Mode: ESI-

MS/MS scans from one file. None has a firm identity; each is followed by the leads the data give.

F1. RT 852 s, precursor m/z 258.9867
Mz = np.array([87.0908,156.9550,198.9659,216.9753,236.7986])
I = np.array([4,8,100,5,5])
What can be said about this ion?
Likely inorganic or metal-containing ion. (p = 0.80)

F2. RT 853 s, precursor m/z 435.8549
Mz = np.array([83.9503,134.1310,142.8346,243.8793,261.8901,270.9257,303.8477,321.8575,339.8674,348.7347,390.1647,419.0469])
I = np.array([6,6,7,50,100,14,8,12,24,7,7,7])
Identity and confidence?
Likely inorganic or metal-containing ion. (p = 0.80)

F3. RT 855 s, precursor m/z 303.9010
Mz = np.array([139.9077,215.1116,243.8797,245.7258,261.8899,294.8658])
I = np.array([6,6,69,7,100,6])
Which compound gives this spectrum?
Likely inorganic or metal-containing ion. (p = 0.80)

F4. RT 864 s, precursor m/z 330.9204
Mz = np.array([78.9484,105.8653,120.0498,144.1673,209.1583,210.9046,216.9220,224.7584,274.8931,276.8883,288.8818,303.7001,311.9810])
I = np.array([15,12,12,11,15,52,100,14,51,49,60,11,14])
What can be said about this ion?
Likely inorganic or metal-containing ion. (p = 0.65)

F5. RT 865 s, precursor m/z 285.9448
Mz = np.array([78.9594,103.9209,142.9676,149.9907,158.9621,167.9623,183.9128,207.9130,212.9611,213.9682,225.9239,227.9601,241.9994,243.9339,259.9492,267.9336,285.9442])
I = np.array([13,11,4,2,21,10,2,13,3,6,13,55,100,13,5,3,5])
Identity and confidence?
Likely inorganic or metal-containing ion. (p = 0.80)

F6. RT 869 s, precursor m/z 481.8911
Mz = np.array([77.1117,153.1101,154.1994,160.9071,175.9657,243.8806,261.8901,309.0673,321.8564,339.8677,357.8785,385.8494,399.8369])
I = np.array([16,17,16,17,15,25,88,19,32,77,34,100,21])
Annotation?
Likely inorganic or metal-containing ion. (p = 0.80)

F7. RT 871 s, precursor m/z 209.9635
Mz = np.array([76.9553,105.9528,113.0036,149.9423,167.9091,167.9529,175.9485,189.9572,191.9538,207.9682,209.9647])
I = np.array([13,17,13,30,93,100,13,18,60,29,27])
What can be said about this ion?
Likely inorganic or metal-containing ion. (p = 0.80)

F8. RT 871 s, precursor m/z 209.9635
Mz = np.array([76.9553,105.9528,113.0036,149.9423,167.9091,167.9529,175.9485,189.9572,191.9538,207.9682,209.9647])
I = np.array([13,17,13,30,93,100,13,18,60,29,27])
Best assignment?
Likely inorganic or metal-containing ion. (p = 0.80)
